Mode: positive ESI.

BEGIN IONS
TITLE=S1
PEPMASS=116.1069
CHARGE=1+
56.0497 19 C3H6N+ (loss of C3H8O)
57.0337 7 C3H5O+ (loss of C3H9N)
57.0701 28 C4H9+ (loss of C2H5NO)
69.0699 6 C5H9+ (loss of CH5NO)
70.0651 13 C4H8N+ (loss of C2H6O)
71.0491 11 C4H7O+ (loss of C2H7N)
72.0807 2 C4H10N+ (loss of C2H4O)
74.0600 3 C3H8NO+ (loss of C3H6)
84.0443 37
87.0677 2
98.0599 7
98.0963 5 C6H12N+ (loss of H2O)
99.0439 7
116.1068 100 precursor
END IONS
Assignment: The ion is C6H14NO+. May be an in-source fragment. Retention time: 0.5 min.

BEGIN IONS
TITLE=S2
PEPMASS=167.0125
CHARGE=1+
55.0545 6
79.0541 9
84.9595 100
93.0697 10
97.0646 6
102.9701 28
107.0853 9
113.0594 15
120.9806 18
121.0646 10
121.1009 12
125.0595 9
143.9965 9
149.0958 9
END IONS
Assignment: Likely calcium adduct ion: CaC5H7N2O2+. This scan alone may not settle the call. Retention time: 0.7 min.

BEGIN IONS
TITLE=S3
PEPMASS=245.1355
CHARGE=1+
139.0725 3
142.0317 3
144.1016 3
151.0724 100
163.0725 9 C6H7N6+ (loss of C2H10O3)
165.0880 45 C6H9N6+ (loss of C2H8O3)
181.0832 9 C6H9N6O+ (loss of C2H8O2)
182.0269 3
183.0986 6 C6H11N6O+ (loss of C2H6O2)
195.0986 36 C7H11N6O+ (loss of CH6O2)
199.0276 3
213.1090 15 C7H13N6O2+ (loss of CH4O)
227.1245 8 C8H15N6O2+ (loss of H2O)
228.0312 4
END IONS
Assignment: Ion formula probably C8H17N6O3+. This scan alone may not settle the call. Retention time: 0.6 min.
Chance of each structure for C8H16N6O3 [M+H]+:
  COCNc1nc(NCO)nc(NCOC)n1 (0.25)
  COCN(COC)c1nc(N)nc(NCO)n1 (0.11)
  something else (0.64)

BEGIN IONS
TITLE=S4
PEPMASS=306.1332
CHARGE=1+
67.0542 11 C5H7+
79.0541 5 C6H7+
83.0853 5 C6H11+
85.0646 100 C5H9O+
86.0679 5
95.0489 6 C6H7O+
97.0647 6 C6H9O+
113.0595 9 C6H9O2+
114.0629 6
115.0752 12 C6H11O2+
124.0391 17 C6H6NO2+
139.0387 5 C7H7O3+
181.0854 5 C10H13O3+
306.1331 33 precursor
END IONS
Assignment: Ion formula probably C16H20NO5+. Another ion of the same compound would help confirm this. Retention time: 0.6 min.

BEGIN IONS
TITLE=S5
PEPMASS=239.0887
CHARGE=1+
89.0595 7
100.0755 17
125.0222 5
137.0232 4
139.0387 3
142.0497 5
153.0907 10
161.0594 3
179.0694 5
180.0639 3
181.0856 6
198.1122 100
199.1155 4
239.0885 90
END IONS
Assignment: The ion is C10H16NaO5+. Another ion of the same compound would help confirm this. Some main peaks are unassigned, so the spectrum may be mixed. Retention time: 0.7 min.

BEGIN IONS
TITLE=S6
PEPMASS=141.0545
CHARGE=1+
67.0542 11 C5H7+ (loss of C2H2O3)
72.9370 6
81.0334 75 C5H5O+ (loss of C2H4O2)
81.0698 6
95.0490 100 C6H7O+ (loss of CH2O2)
95.0854 10
96.0442 11
97.0647 7 C6H9O+ (loss of CO2)
98.0599 7
100.0392 14
113.9634 16
123.0439 8 C7H7O2+ (loss of H2O)
131.9740 10
141.0546 29 precursor
END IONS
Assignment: Ion C7H9O3+, likely [M+H]+ of C7H8O3; structure open. Retention time: 0.5 min.
Chance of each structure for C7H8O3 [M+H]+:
  3-(furan-2-yl)propanoic acid, O=C(O)CCc1ccco1 (0.11)
  something else (0.89)

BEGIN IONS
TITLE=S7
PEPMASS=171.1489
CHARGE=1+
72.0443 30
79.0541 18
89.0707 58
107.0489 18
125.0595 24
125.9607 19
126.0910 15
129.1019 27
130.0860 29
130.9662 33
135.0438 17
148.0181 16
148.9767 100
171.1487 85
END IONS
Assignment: Ion formula probably C9H19N2O+. This scan alone may not settle the call. Some main peaks are unassigned, so the spectrum may be mixed. Retention time: 0.7 min.

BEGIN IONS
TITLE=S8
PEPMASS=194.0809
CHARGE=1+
81.0698 11 C6H9+
95.0490 100 C6H7O+ (loss of C4H5NO2)
109.0646 11 C7H9O+ (loss of C3H3NO2)
112.0755 8 C6H10NO+ (loss of C4H2O2)
113.9635 8
123.0438 18 C7H7O2+ (loss of C3H5NO)
133.0647 6 C9H9O+ (loss of CH3NO2)
135.0438 7 C8H7O2+ (loss of C2H5NO)
137.0596 24 C8H9O2+ (loss of C2H3NO)
140.0340 6 C6H6NO3+ (loss of C4H6)
150.0910 13 C9H12NO+ (loss of CO2)
151.0752 7 C9H11O2+ (loss of HNCO)
178.0859 41
179.0699 10
END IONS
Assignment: The ion is C10H12NO3+. This scan alone may not settle the call. Retention time: 0.5 min.

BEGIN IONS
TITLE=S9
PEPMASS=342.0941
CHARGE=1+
95.0490 7 C6H7O+
101.0596 6 C5H9O2+
102.0312 6 C5H5NNa+
119.0490 10 C8H7O+
130.0497 7 C5H8NO3+
142.0498 4 C6H8NO3+
146.0210 65 C6H5NNaO2+
166.0861 4 C9H12NO2+
212.0914 5 C10H14NO4+
214.1068 6
219.0625 29 C10H12NaO4+
280.0943 4 C15H15NNaO3+ (loss of CH2O3)
298.1043 20 C15H17NNaO4+ (loss of CO2)
342.0939 100 precursor
END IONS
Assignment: Ion formula probably C16H17NNaO6+. Another ion of the same compound would help confirm this. Retention time: 0.6 min.

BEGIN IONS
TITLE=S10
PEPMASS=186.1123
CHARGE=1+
57.0701 100 C4H9+
70.0651 11 C4H8N+
81.0697 18 C6H9+
85.0282 49 C4H5O2+
85.0646 13 C5H9O+
97.0646 7 C6H9O+ (loss of C3H7NO2)
102.0548 83 C4H8NO2+ (loss of C5H8O)
102.0911 91 C5H12NO+ (loss of C4H4O2)
121.1009 13
126.0910 7 C7H12NO+ (loss of C2H4O2)
140.0703 15 C7H10NO2+ (loss of C2H6O)
167.1060 7
168.0642 12
169.0970 8
END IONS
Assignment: Ion C9H16NO3+, likely [M+H]+ of C9H15NO3; structure open. Retention time: 0.7 min.
Chance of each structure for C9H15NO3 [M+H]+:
  CC(=O)CC(=O)NC(=O)CC(C)C (in silico) (0.07)
  2-methyl-N-(3-oxobutanoyl)butanamide, CCC(C)C(=O)NC(=O)CC(C)=O (0.06)
  N-(3-oxobutanoyl)pentanamide, CCCCC(=O)NC(=O)CC(C)=O (0.04)
  something else (0.83)

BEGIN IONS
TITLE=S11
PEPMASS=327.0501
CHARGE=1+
62.0602 7
67.0543 8 C5H7+
85.0646 42 C5H9O+
146.0209 74
152.0564 33
203.0673 24 C10H12NaO3+
205.0832 19 C10H14NaO3+
219.0623 36 C10H12NaO4+
257.0433 10
268.0366 7
275.0548 7
282.1091 13
284.1249 9
327.0499 100 precursor
END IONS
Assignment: Ion C12H16NaO7S+, likely [M+Na]+ of C12H16O7S; structure open. This scan alone may not settle the call. Retention time: 0.6 min.

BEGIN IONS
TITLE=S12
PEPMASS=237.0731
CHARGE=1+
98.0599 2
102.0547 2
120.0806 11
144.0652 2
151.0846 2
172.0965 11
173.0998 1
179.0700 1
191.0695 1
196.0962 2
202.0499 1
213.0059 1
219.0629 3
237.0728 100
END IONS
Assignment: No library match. No formula scored well. Neutral losses: H2O to 219.0629. Low-mass fragments fit 144.0652 C6H10NO3+, 102.0547 C4H8NO2+, 98.0599 C5H8NO+. Retention time: 0.6 min.

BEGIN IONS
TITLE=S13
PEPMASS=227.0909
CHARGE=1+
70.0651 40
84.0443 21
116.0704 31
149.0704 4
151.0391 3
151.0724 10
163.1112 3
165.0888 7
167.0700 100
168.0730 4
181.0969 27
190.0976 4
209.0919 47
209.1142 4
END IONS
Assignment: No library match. No formula scored well. Neutral losses: C2H4O2 to 167.0700. Low-mass fragments fit 116.0704 C5H10NO2+, 84.0443 C4H6NO+, 70.0651 C4H8N+. Often a marker: 84.0443 (glutamate or glutamine fragment), 70.0651 (proline immonium); isomers are possible. Retention time: 0.5 min.

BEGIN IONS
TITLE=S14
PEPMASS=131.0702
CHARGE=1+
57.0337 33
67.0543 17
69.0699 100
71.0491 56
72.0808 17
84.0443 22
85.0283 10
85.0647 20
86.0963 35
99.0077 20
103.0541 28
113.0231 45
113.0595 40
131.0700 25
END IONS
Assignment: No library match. No formula scored well. Neutral losses: H2O to 113.0595, CH2O2 to 85.0647, C2H4O2 to 71.0491, CH2O2 + H2O to 67.0543. Low-mass fragments fit 113.0595 C6H9O2+, 85.0647 C5H9O+, 85.0283 C4H5O2+, 84.0443 C4H6NO+, 71.0491 C4H7O+, 69.0699 C5H9+, 67.0543 C5H7+, 57.0337 C3H5O+. Often a marker: 84.0443 (glutamate or glutamine fragment); isomers are possible. Retention time: 0.5 min.

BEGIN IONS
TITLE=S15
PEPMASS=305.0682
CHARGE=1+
67.0542 17 C5H7+
79.0541 19 C6H7+
85.0646 100 C5H9O+
95.0489 50 C6H7O+
97.0282 56 C5H5O2+
107.0489 17 C7H7O+
113.0594 86 C6H9O2+
119.0489 12 C8H7O+
124.0390 11
135.0438 14 C8H7O2+
136.0518 8
139.0387 43 C7H7O3+
153.0543 8 C8H9O3+
179.0698 10 C10H11O3+
END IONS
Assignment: Ion C12H17O7S+, likely [M+H]+ of C12H16O7S; structure open. Another ion of the same compound would help confirm this. Retention time: 0.6 min.

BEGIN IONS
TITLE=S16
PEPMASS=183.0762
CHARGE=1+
102.0912 13
113.9635 53
122.0598 18 C7H8NO+ (loss of CH3NO2)
127.0863 28 C6H11N2O+ (loss of C2O2)
131.9740 29
139.0750 13
139.0863 21 C7H11N2O+ (loss of CO2)
140.0703 44 C7H10NO2+ (loss of HNCO)
141.9583 15
142.0496 13 C6H8NO3+ (loss of C2H3N)
151.0724 22
155.0811 100 C7H11N2O2+ (loss of CO)
159.9688 21
183.0760 24 precursor
END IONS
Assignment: Tentatively 4-(3-methyl-2,5-dioxoimidazolidin-1-yl)butanoic acid, CN1CC(=O)N(CCCC(=O)O)C1=O or a related isomer (C8H12N2O4, [M+H-H2O]+). Retention time: 0.5 min.
Chance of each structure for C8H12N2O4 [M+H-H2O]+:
  4-(3-methyl-2,5-dioxoimidazolidin-1-yl)butanoic acid, CN1CC(=O)N(CCCC(=O)O)C1=O (0.38)
  something else (0.62)

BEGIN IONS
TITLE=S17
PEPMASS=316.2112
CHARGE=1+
84.0806 3
85.0646 6 C5H9O+
95.0490 4 C6H7O+
99.0437 2
102.0912 7 C5H12NO+
115.0387 4 C5H7O3+
123.1166 5 C9H15+
159.0648 16 C7H11O4+
176.0914 22 C7H14NO4+
196.0423 6
216.1226 83 C10H18NO4+
217.1257 5
242.0475 6
316.2108 100 precursor
END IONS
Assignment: [M+H]+ of C16H29NO5; best candidate, uncertain: COC(=O)CCC(=O)OCCN1C(C)(C)CC(O)CC1(C)C. Retention time: 0.7 min.
Chance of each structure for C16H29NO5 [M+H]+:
  COC(=O)CCC(=O)OCCN1C(C)(C)CC(O)CC1(C)C (0.63)
  C=C(CC(=O)OC)OOCCN1C(C)(C)CC(O)CC1(C)C (0.06)
  COC(=O)CCC(=O)OCCN1C(C)(C)CCC(O)C1(C)C (0.03)
  something else (0.28)

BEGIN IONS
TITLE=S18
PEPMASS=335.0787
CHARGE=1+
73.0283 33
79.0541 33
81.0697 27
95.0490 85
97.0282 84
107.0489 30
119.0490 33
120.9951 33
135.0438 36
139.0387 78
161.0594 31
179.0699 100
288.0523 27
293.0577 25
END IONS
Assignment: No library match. Formula candidates: C13H19O8S+ (score 0.43, explains 84%); C16H16ClN2O4+ (score 0.09, explains 87%). Low-mass fragments fit 139.0387 C7H7O3+, 107.0489 C7H7O+, 97.0282 C5H5O2+, 95.0490 C6H7O+, 81.0697 C6H9+, 79.0541 C6H7+, 73.0283 C3H5O2+. Retention time: 0.6 min.

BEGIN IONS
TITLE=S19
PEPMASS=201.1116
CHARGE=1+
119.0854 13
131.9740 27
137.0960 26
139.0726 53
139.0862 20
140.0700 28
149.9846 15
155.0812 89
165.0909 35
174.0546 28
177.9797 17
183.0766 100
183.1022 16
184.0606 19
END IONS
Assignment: Ion formula probably C10H17O4+. This scan alone may not settle the call. Some main peaks are unassigned, so the spectrum may be mixed. Retention time: 0.5 min.

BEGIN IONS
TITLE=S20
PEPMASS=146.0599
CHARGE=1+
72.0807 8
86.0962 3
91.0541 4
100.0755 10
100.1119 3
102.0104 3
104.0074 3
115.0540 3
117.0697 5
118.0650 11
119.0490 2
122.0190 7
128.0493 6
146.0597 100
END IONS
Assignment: Ion formula probably C9H8NO+. Retention time: 0.6 min.

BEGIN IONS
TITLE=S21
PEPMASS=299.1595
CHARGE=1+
86.0598 100 C4H8NO+
87.0631 2
98.0598 16 C5H8NO+
100.0755 4
103.0864 3
115.0864 2
126.0547 5 C6H8NO2+
168.1015 36 C9H14NO2+
179.0700 2
185.1281 17 C9H17N2O2+
186.1123 6 C9H16NO3+
212.0371 3
252.0681 2
299.1594 41 precursor
END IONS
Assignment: Ion formula probably C14H23N2O5+. Retention time: 0.7 min.

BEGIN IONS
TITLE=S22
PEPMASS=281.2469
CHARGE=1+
55.0545 24 C4H7+
57.0701 25 C4H9+
69.0699 62 C5H9+
72.0808 35
81.0698 45 C6H9+
83.0854 62 C6H11+
95.0854 48 C7H11+
97.1010 62 C7H13+
109.1010 30 C8H13+
111.1166 33 C8H15+
136.0754 100
172.0964 48
245.2258 47 C18H29+ (loss of 2 H2O)
263.2364 38 C18H31O+ (loss of H2O)
END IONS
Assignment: The ion is C18H33O2+. Retention time: 0.6 min.

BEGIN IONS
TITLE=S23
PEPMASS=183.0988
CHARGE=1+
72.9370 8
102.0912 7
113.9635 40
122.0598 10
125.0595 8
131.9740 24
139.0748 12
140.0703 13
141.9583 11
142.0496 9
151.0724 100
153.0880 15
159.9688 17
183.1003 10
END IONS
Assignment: Ion formula probably C6H11N6O+. This spectrum alone may not be enough to confirm it. Retention time: 0.5 min.

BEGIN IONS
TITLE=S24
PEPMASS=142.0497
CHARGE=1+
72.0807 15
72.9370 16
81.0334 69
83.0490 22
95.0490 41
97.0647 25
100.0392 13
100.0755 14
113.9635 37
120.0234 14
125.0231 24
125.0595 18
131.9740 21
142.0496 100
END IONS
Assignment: The ion is C6H8NO3+. This scan alone may not settle the call. Retention time: 0.7 min.

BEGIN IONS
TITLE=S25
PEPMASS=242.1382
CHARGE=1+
57.0700 5 C4H9+
70.0651 7
75.0440 10 C3H7O2+
81.0697 6 C6H9+
85.0647 6 C5H9O+
102.0911 6
123.0438 100 C7H7O2+
143.0939 9
177.9791 6
182.1170 6 C10H16NO2+ (loss of C2H4O2)
183.0650 16 C9H11O4+ (loss of C3H9N)
193.1381 10
196.0424 26
197.0803 43 C10H13O4+ (loss of C2H7N)
END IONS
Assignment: Ion C12H20NO4+, likely [M+NH4]+ of C12H16O4; structure open. Retention time: 0.6 min.

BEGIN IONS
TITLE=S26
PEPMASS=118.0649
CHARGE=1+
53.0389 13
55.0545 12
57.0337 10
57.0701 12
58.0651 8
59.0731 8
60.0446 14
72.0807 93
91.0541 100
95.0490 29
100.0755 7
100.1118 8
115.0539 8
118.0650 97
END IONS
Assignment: Ion formula probably C8H8N+. Retention time: 0.6 min.

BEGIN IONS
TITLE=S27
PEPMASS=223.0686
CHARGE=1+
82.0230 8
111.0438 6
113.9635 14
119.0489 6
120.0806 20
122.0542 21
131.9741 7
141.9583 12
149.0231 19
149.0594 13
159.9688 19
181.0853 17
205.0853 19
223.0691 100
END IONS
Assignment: The ion is C8H12N2NaO4+. Another ion of the same compound would help confirm this. Retention time: 0.6 min.

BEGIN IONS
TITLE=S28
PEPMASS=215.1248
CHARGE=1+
76.0756 5 C3H10NO+
81.0334 3
100.0755 13
116.1068 10
127.0863 6
129.1020 3
139.0724 100
151.0725 28
153.0881 7
171.0986 5
172.0965 11
173.1003 3
197.0927 7
215.1249 45 precursor
END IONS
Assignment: Ion formula probably C7H15N6O2+. Retention time: 0.5 min.
Chance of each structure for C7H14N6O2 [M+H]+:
  2-N,4-N-bis(methoxymethyl)-1,3,5-triazine-2,4,6-triamine, COCNc1nc(N)nc(NCOC)n1 (0.19)
  2-N,2-N-bis(methoxymethyl)-1,3,5-triazine-2,4,6-triamine, COCN(COC)c1nc(N)nc(N)n1 (0.09)
  something else (0.72)

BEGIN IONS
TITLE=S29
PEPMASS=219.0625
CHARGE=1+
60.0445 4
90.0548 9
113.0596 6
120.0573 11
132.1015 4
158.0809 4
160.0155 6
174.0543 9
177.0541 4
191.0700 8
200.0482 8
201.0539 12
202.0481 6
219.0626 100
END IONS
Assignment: Ion formula probably C10H12NaO4+. This scan alone may not settle the call. Retention time: 0.6 min.

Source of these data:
Species: Alternaria
Mass spectrometer: Q Exactive
Preparation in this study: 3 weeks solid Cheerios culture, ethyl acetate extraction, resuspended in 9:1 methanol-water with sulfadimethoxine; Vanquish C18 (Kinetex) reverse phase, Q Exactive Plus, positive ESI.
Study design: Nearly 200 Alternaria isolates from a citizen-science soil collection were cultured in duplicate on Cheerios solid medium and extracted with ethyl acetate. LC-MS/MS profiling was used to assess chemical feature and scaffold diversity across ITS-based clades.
Time: 3 weeks
Extract: ethyl acetate
Method: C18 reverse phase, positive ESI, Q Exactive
Material: fungal culture extract
Project: Chemical and Genetic Fungal Diversity
MassIVE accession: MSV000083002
